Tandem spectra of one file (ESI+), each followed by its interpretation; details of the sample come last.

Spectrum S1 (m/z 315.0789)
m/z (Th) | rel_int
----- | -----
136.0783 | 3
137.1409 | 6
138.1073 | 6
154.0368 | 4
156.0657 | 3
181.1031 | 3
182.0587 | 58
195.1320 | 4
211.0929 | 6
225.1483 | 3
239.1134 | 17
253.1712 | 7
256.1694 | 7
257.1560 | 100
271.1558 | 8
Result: Composition C10H16N2NaO8+; not identified further. This scan alone may not settle the call. Some main peaks are unassigned, so the spectrum may be mixed. Eluted at 4.4 min.

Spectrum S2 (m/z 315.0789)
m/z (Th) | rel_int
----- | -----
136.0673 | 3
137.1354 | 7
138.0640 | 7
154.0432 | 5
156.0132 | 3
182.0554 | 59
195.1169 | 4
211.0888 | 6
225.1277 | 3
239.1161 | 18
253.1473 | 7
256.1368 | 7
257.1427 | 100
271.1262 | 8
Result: Best ion formula, uncertain: C10H16N2NaO8+. This scan alone may not settle the call. Some main peaks are unassigned, so the spectrum may be mixed. Eluted at 4.4 min.

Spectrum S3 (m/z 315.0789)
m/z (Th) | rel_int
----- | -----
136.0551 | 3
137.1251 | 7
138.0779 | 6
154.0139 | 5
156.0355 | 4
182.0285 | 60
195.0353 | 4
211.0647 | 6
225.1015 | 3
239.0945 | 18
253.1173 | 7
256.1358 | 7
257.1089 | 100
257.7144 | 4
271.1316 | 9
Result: Composition C10H16N2NaO8+; not identified further. This scan alone may not settle the call. Some main peaks are unassigned, so the spectrum may be mixed. Eluted at 4.4 min.

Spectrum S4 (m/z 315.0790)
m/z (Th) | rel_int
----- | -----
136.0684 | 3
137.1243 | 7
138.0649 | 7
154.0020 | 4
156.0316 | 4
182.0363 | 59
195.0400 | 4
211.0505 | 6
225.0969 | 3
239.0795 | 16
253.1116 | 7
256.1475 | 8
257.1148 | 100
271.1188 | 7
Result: Composition C10H16N2NaO8+; not identified further. This scan alone may not settle the call. Some main peaks are unassigned, so the spectrum may be mixed. Eluted at 4.4 min.

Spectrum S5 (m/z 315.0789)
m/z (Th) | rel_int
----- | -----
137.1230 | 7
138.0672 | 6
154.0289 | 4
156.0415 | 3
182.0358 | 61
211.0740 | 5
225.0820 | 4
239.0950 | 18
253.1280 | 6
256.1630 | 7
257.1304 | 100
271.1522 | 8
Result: Composition C10H16N2NaO8+; not identified further. This scan alone may not settle the call. Some main peaks are unassigned, so the spectrum may be mixed. Eluted at 4.4 min.

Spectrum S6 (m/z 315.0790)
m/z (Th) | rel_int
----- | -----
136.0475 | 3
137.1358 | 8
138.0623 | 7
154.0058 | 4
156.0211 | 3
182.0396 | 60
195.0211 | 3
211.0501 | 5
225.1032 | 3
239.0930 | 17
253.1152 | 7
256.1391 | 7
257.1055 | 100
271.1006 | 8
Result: Best ion formula, uncertain: C10H16N2NaO8+. This scan alone may not settle the call. Some main peaks are unassigned, so the spectrum may be mixed. Eluted at 4.4 min.

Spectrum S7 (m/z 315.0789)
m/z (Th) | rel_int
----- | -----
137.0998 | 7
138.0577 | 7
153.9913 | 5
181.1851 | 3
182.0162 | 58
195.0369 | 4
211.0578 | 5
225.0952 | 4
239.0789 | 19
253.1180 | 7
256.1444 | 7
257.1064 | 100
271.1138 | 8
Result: Best ion formula, uncertain: C10H16N2NaO8+. This scan alone may not settle the call. Some main peaks are unassigned, so the spectrum may be mixed. Eluted at 4.4 min.

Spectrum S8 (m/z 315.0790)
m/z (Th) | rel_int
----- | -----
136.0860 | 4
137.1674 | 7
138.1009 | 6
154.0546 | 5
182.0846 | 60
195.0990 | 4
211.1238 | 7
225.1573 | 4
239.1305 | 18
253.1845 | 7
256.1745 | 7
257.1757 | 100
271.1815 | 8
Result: Composition C10H16N2NaO8+; not identified further. This scan alone may not settle the call. Some main peaks are unassigned, so the spectrum may be mixed. Eluted at 4.5 min.

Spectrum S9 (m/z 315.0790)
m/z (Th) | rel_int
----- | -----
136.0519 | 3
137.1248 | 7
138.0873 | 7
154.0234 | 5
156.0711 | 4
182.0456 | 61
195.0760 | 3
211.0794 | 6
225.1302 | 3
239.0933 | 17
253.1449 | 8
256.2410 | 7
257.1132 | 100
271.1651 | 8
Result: Best ion formula, uncertain: C10H16N2NaO8+. This scan alone may not settle the call. Some main peaks are unassigned, so the spectrum may be mixed. Eluted at 4.5 min.

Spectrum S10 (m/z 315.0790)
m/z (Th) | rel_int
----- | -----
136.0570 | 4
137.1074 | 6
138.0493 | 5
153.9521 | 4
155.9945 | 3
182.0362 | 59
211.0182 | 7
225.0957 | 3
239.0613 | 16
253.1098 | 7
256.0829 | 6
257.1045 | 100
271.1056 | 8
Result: Composition C10H16N2NaO8+; not identified further. This scan alone may not settle the call. Some main peaks are unassigned, so the spectrum may be mixed. Eluted at 4.5 min.

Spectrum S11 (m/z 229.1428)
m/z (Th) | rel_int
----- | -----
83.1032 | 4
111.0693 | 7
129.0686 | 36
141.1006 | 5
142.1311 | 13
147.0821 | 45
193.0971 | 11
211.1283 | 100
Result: Best ion formula, uncertain: C12H21O4+. This scan alone may not settle the call. Eluted at 4.5 min.

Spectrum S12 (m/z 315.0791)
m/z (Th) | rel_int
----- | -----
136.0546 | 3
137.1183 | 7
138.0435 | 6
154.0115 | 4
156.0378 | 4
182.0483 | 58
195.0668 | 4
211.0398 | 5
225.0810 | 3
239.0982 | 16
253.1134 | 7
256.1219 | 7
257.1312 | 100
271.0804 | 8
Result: Best ion formula, uncertain: C10H16N2NaO8+. This scan alone may not settle the call. Some main peaks are unassigned, so the spectrum may be mixed. Eluted at 4.5 min.

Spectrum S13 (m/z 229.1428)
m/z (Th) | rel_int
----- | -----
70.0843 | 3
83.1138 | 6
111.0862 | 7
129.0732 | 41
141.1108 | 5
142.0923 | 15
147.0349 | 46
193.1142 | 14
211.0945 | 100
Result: Composition C12H21O4+; not identified further. This scan alone may not settle the call. Some main peaks are unassigned, so the spectrum may be mixed. Eluted at 4.5 min.

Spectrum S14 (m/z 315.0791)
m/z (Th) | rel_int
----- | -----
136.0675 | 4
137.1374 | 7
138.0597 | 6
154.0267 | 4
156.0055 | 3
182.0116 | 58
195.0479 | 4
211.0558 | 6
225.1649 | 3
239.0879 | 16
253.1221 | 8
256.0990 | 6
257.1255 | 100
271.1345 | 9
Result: Best ion formula, uncertain: C10H16N2NaO8+. This scan alone may not settle the call. Some main peaks are unassigned, so the spectrum may be mixed. Eluted at 4.5 min.

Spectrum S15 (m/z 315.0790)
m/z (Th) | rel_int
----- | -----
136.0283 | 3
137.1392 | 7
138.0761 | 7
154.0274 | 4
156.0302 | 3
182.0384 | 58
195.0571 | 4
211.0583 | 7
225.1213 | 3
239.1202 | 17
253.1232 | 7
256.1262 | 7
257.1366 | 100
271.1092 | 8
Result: Best ion formula, uncertain: C10H16N2NaO8+. This scan alone may not settle the call. Some main peaks are unassigned, so the spectrum may be mixed. Eluted at 4.6 min.

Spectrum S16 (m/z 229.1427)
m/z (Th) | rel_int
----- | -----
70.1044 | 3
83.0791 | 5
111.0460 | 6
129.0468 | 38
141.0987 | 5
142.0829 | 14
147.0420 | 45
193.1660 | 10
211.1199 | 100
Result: Best ion formula, uncertain: C12H21O4+. This scan alone may not settle the call. Some main peaks are unassigned, so the spectrum may be mixed. Eluted at 4.6 min.

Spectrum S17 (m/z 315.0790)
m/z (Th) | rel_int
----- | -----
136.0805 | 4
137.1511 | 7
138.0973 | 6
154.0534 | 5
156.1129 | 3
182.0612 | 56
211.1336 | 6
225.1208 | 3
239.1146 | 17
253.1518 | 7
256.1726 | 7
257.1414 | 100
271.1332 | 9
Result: Best ion formula, uncertain: C10H16N2NaO8+. This scan alone may not settle the call. Some main peaks are unassigned, so the spectrum may be mixed. Eluted at 4.6 min.

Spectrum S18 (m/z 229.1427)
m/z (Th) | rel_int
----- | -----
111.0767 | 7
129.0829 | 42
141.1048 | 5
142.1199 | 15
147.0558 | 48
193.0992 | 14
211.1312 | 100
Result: Ion C12H21O4+, likely [M+H]+ of C12H20O4; structure open. Eluted at 4.6 min.

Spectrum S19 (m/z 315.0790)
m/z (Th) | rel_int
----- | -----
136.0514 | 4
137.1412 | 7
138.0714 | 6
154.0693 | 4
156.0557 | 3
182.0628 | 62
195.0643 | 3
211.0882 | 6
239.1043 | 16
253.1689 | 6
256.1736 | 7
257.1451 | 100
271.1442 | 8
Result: Best ion formula, uncertain: C10H16N2NaO8+. This scan alone may not settle the call. Some main peaks are unassigned, so the spectrum may be mixed. Eluted at 4.6 min.

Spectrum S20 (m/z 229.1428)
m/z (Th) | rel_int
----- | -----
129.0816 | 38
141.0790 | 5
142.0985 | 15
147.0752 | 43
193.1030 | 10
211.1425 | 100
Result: Best ion formula, uncertain: C12H21O4+. This scan alone may not settle the call. Some main peaks are unassigned, so the spectrum may be mixed. Eluted at 4.6 min.

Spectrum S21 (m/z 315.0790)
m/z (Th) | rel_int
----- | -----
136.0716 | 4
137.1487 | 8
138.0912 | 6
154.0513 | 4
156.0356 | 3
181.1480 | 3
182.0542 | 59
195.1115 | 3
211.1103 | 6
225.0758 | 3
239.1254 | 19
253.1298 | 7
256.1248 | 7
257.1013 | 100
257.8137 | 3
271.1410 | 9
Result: Best ion formula, uncertain: C10H16N2NaO8+. This scan alone may not settle the call. Some main peaks are unassigned, so the spectrum may be mixed. Eluted at 4.6 min.

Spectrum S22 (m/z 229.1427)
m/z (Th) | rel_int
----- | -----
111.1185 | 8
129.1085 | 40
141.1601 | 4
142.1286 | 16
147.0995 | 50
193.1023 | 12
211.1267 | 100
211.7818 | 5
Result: Best ion formula, uncertain: C12H21O4+. This scan alone may not settle the call. Some main peaks are unassigned, so the spectrum may be mixed. Eluted at 4.6 min.

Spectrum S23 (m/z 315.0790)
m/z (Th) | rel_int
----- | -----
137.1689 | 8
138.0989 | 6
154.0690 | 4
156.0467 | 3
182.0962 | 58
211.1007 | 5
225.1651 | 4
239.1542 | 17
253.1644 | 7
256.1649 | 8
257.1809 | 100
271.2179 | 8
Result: Best ion formula, uncertain: C10H16N2NaO8+. This scan alone may not settle the call. Some main peaks are unassigned, so the spectrum may be mixed. Eluted at 4.6 min.

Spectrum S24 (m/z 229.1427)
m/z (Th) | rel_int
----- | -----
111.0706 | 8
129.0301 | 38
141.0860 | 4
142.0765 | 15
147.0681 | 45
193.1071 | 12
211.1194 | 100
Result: Best ion formula, uncertain: C12H21O4+. This scan alone may not settle the call. Some main peaks are unassigned, so the spectrum may be mixed. Eluted at 4.6 min.

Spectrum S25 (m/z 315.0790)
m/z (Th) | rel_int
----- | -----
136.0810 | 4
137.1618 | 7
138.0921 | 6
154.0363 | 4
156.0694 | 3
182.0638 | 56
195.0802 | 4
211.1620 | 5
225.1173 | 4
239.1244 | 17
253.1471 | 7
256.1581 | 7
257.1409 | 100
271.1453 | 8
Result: Best ion formula, uncertain: C10H16N2NaO8+. This scan alone may not settle the call. Some main peaks are unassigned, so the spectrum may be mixed. Eluted at 4.6 min.

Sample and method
Mass spectrometer: LTQ Orbitrap Velos (Thermo Scientific)
Run type: pooled QC
Project: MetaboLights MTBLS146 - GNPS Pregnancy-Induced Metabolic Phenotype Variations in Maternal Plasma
Keywords: Homo sapiens
